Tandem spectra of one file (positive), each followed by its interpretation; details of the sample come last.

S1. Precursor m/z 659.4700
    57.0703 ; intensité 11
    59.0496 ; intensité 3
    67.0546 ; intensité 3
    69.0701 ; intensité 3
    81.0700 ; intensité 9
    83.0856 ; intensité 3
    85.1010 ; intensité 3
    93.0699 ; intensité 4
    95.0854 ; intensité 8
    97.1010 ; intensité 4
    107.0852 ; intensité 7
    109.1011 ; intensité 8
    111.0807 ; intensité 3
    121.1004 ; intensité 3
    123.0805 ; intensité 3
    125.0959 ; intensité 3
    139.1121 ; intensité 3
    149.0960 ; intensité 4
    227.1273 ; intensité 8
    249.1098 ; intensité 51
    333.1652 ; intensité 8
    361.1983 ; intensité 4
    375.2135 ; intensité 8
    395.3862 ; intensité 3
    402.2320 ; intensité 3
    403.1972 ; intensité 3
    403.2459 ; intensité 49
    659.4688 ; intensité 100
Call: Fragments with one fitting formula: 109.1011 C8H13+, 107.0852 C8H11+, 97.1010 C7H13+, 95.0854 C7H11+, 93.0699 C7H9+, 85.1010 C6H13+, 81.0700 C6H9+, 57.0703 C4H9+. Retention 6.9 min.

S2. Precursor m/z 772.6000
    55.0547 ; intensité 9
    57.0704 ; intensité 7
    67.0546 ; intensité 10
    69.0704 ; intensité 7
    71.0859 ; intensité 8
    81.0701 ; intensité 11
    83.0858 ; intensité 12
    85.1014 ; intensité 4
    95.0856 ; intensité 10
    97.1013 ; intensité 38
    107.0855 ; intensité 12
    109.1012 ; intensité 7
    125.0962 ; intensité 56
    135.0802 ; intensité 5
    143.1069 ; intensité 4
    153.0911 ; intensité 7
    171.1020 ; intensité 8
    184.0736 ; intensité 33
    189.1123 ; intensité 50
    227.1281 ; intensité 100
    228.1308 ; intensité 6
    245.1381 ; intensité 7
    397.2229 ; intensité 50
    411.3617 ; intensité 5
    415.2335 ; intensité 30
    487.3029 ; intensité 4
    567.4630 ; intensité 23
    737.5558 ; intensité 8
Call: Fragments with one fitting formula: 171.1020 C9H15O3+, 107.0855 C8H11+, 97.1013 C7H13+, 95.0856 C7H11+, 83.0858 C6H11+, 81.0701 C6H9+, 67.0546 C5H7+, 55.0547 C4H7+. Retention 6.9 min.

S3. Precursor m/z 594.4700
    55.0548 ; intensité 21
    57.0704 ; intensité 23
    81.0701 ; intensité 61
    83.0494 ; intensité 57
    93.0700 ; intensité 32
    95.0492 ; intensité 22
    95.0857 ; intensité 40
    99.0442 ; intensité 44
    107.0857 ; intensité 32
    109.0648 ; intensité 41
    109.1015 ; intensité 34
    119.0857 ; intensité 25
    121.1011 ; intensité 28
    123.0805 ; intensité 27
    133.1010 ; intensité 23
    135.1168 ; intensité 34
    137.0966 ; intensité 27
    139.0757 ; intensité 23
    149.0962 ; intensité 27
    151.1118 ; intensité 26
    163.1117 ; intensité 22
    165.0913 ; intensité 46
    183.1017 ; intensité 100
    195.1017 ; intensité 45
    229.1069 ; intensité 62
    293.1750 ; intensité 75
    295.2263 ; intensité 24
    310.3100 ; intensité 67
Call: Ranked ion formulas (unconfirmed): C35H64NO6+ (100% of fragment height). Fragments with one fitting formula: 137.0966 C9H13O+, 135.1168 C10H15+, 109.1015 C8H13+, 107.0857 C8H11+, 95.0857 C7H11+, 93.0700 C7H9+, 83.0494 C5H7O+, 81.0701 C6H9+. Retention 6.9 min.

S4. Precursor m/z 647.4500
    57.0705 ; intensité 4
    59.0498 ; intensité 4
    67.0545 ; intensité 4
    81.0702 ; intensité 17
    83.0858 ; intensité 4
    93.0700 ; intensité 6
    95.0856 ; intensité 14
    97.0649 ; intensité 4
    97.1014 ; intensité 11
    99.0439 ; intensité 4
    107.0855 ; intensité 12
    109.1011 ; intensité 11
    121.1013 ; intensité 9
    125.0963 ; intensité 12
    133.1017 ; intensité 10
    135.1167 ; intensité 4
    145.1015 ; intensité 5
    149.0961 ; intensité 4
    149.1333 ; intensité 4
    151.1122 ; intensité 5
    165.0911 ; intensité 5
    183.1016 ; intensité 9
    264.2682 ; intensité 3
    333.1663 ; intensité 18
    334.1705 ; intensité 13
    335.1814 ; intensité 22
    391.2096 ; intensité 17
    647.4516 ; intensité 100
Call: Likely formula C36H64O8 ([M+Na]+, ion C36H64NaO8+). A better scan would help confirm this. Retention 6.9 min.

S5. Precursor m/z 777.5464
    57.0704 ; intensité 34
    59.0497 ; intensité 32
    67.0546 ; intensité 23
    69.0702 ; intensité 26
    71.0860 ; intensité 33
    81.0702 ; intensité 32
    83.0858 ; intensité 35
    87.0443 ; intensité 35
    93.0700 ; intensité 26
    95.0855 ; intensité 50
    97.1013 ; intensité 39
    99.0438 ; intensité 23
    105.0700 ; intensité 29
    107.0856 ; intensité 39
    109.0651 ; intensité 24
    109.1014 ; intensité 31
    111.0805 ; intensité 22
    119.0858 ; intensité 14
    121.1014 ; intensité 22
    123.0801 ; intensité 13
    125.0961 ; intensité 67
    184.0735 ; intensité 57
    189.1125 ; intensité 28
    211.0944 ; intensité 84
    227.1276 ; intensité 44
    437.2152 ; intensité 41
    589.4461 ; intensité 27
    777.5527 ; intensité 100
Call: Fragments with one fitting formula: 107.0856 C8H11+, 97.1013 C7H13+, 95.0855 C7H11+, 87.0443 C4H7O2+, 83.0858 C6H11+, 71.0860 C5H11+, 59.0497 C3H7O+, 57.0704 C4H9+. Retention 6.9 min.

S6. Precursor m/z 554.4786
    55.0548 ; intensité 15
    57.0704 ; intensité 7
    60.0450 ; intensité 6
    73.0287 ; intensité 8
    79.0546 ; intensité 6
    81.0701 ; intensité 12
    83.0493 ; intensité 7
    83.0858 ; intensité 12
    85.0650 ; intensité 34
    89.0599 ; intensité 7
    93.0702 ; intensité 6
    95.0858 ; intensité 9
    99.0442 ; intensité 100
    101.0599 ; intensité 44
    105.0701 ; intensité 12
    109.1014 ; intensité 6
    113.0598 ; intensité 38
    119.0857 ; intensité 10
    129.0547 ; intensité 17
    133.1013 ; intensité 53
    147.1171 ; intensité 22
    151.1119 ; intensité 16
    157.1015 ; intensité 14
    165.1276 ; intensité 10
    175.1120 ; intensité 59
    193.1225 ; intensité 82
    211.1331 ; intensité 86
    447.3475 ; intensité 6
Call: Ion formula probably C33H64NO5+. Class: Carboxylic acids and derivatives. A better scan would help confirm this. Retention 6.9 min.

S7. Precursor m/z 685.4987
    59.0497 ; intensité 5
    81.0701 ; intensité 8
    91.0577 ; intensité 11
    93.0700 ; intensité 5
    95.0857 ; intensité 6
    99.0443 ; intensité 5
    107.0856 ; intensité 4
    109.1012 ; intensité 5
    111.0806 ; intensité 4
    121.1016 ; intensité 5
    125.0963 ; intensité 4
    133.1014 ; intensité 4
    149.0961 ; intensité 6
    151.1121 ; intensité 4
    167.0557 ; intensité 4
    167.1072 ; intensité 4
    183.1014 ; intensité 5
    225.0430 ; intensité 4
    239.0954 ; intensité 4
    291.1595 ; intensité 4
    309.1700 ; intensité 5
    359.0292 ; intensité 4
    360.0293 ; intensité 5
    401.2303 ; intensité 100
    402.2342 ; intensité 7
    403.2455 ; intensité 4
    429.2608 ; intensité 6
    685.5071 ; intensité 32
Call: Ranked ion formulas (unconfirmed): C37H69N2O9+ (89% of fragment height). Fragments with one fitting formula: 99.0443 C5H7O2+, 95.0857 C7H11+, 81.0701 C6H9+. Retention 6.9 min.

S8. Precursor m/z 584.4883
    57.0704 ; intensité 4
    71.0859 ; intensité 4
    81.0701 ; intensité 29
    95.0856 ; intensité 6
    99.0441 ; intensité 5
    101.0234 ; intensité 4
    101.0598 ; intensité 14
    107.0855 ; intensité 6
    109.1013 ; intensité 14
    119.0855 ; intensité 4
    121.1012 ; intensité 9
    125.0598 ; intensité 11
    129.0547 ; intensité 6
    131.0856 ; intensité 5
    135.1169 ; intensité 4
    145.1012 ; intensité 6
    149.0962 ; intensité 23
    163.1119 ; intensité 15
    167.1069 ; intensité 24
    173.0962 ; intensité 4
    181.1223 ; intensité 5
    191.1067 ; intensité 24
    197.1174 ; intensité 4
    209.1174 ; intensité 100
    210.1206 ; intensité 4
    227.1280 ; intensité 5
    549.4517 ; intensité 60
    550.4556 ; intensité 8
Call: Ranked ion formulas (unconfirmed): C34H66NO6+ (96% of fragment height). The first would be C34H62O6 as [M+NH4]+. Losses from the precursor: H2O + NH3 to 549.4517. Fragments with one fitting formula: 145.1012 C11H13+, 109.1013 C8H13+, 107.0855 C8H11+, 95.0856 C7H11+, 81.0701 C6H9+. Retention 6.9 min.

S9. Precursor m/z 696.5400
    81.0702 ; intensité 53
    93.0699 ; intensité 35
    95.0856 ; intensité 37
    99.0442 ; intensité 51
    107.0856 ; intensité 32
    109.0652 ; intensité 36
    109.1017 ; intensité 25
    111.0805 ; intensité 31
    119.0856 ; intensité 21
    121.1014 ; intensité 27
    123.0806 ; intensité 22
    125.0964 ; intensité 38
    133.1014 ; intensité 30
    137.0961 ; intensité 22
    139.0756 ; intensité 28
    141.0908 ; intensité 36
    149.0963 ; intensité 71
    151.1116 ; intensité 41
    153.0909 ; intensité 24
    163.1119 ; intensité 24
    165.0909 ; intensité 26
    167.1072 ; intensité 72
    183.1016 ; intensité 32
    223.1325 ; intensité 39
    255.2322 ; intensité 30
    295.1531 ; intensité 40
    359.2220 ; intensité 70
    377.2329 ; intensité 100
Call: Ranked ion formulas (unconfirmed): C40H74NO8+ (100% of fragment height). The first would be C40H73NO8 as [M+H]+. Fragments with one fitting formula: 119.0856 C9H11+, 109.1017 C8H13+, 109.0652 C7H9O+, 107.0856 C8H11+, 95.0856 C7H11+, 93.0699 C7H9+, 81.0702 C6H9+. Retention 6.9 min.

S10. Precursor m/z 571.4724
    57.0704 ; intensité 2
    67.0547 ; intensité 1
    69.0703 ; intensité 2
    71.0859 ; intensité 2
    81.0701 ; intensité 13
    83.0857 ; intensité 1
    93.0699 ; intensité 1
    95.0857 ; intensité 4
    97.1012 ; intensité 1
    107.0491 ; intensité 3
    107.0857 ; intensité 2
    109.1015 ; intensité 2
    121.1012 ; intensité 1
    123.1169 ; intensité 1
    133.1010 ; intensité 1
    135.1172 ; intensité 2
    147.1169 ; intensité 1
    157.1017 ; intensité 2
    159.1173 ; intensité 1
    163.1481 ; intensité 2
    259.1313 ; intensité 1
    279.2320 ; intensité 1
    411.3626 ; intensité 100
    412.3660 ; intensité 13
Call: Ion formula probably C37H63O4+. This spectrum alone may not be enough to confirm it. Retention 6.9 min.

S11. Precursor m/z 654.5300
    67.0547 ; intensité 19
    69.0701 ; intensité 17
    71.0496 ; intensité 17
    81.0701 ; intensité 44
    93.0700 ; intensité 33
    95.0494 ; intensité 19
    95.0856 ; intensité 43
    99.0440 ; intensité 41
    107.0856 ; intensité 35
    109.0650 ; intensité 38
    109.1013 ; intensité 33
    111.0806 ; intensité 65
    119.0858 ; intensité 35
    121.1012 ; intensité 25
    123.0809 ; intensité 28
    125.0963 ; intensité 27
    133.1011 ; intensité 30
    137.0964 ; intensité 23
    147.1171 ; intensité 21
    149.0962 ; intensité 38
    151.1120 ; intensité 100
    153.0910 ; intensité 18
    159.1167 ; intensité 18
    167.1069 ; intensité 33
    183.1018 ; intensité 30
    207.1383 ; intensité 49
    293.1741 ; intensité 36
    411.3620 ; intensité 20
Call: Likely formula C38H68O7 ([M+NH4]+, ion C38H72NO7+). Retention 6.9 min.

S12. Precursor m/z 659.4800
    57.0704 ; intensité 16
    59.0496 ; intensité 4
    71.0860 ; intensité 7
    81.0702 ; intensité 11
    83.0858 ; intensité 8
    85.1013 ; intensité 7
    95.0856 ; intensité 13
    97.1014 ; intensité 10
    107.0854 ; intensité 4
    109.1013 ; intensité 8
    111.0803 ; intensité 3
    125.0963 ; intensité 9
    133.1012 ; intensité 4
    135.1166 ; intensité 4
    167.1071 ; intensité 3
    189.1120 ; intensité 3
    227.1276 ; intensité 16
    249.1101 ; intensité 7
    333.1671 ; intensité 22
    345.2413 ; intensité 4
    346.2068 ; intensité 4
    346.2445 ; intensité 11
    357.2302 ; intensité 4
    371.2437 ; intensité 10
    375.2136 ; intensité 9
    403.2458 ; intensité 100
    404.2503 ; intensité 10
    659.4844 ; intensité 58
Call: Fragments with one fitting formula: 109.1013 C8H13+, 97.1014 C7H13+, 95.0856 C7H11+, 85.1013 C6H13+, 83.0858 C6H11+, 81.0702 C6H9+, 71.0860 C5H11+, 57.0704 C4H9+. Retention 6.9 min.

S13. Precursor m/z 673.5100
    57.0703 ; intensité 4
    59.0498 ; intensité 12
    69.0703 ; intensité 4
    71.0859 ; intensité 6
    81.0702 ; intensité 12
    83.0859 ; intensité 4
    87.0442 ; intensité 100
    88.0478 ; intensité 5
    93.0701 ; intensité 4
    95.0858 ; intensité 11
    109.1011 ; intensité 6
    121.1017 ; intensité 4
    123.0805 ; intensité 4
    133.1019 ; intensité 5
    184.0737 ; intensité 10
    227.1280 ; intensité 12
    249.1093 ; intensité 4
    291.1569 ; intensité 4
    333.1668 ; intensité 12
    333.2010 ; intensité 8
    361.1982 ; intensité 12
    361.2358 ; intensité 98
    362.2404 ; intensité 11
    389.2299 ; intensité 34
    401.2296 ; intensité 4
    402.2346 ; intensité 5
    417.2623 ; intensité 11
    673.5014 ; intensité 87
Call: Fragments with one fitting formula: 109.1011 C8H13+, 95.0858 C7H11+, 87.0442 C4H7O2+, 81.0702 C6H9+, 71.0859 C5H11+, 59.0498 C3H7O+. Retention 6.9 min.

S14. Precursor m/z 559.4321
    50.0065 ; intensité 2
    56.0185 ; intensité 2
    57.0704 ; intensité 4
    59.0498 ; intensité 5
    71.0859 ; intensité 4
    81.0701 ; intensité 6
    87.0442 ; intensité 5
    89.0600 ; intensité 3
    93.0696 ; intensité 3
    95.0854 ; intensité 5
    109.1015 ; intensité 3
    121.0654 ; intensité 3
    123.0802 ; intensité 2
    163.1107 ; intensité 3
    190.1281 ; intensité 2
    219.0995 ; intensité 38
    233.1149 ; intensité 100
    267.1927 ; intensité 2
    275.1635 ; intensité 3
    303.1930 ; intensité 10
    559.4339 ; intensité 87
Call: Ion formula probably C33H60NaO5+. Another ion of the same compound would help confirm this. Retention 6.9 min.

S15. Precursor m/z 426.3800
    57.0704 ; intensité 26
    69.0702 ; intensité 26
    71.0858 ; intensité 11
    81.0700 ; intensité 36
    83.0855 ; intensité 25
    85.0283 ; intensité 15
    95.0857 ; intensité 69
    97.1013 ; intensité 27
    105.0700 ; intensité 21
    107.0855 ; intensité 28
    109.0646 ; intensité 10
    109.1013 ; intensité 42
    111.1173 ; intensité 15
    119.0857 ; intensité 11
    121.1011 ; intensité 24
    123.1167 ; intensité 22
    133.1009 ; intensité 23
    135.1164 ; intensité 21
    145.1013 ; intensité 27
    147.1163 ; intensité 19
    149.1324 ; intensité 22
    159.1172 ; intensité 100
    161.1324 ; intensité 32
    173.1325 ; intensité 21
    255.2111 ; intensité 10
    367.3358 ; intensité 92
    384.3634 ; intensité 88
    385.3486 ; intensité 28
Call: Fragments with one fitting formula: 161.1324 C12H17+, 159.1172 C12H15+, 145.1013 C11H13+, 109.1013 C8H13+, 107.0855 C8H11+, 97.1013 C7H13+, 95.0857 C7H11+, 81.0700 C6H9+. Retention 7.0 min.

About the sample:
Species: Homo sapiens
MS platform: Q Exactive
Run details: extract: ethanol-water (9:1); clinical group: healthy; method: C18 positive ESI, Q Exactive; material: nasal cavity
Dataset: Amerindians UrbanizationGradient
